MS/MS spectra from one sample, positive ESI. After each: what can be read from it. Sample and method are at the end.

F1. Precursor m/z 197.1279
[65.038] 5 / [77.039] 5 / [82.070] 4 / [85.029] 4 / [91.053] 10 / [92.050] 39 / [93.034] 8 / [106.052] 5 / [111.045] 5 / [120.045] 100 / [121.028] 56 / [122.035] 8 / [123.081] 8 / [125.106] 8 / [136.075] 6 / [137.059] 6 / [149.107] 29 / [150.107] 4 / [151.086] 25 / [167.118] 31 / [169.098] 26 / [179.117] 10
Best ion formula, uncertain: C10H17N2O2+. This scan alone may not settle the call. Observed at 0.9 min.
Assigned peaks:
167.118 C9H15N2O+ (CH2O lost)
149.107 C9H13N2+ (CH4O2 lost)
137.059 C8H9O2+ (C2H8N2 lost)
136.075 C8H10NO+ (C2H7NO lost)
123.081 C8H11O+ (C2H6N2O lost)
120.045 C7H6NO+ (C3H11NO lost)
111.045 C6H7O2+ (C4H10N2 lost)
93.034 C6H5O+
92.050 C6H6N+
91.053 C7H7+
85.029 C4H5O2+
77.039 C6H5+
65.038 C5H5+
Ranked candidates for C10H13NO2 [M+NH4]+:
Methyl l-phenylalaninate, COC(=O)C(N)Cc1ccccc1, p=0.23
not listed, p=0.77

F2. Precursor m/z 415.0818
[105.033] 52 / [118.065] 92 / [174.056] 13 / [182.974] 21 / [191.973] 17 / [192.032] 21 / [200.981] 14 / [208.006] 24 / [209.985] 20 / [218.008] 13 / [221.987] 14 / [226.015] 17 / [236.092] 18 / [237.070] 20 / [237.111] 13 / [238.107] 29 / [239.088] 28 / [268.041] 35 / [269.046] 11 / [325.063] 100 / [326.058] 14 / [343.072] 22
Small ions: 118.065 C8H8N+. Observed at 2.0 min.

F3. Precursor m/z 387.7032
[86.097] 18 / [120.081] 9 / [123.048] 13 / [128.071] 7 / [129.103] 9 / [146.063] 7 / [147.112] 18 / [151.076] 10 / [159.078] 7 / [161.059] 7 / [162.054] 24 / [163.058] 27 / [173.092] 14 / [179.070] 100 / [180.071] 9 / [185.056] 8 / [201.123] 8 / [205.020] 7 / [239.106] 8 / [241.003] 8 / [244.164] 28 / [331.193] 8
Small ions: 173.092 C7H13N2O3+, 151.076 C9H11O2+, 147.112 C6H15N2O2+, 129.103 C6H13N2O+, 128.071 C6H10NO2+, 120.081 C8H10N+, 86.097 C5H12N+. Commonly read as 86.097 (leucine or isoleucine immonium), though other structures fit. Observed at 2.2 min.

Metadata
Sample origin: Mus musculus
Instrument: maXis
Preparation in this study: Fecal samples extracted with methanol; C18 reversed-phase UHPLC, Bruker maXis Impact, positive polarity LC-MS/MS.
Extract: methanol
Method: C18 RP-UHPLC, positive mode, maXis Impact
Material: feces
Project: SEED Mouse Fecal
Repository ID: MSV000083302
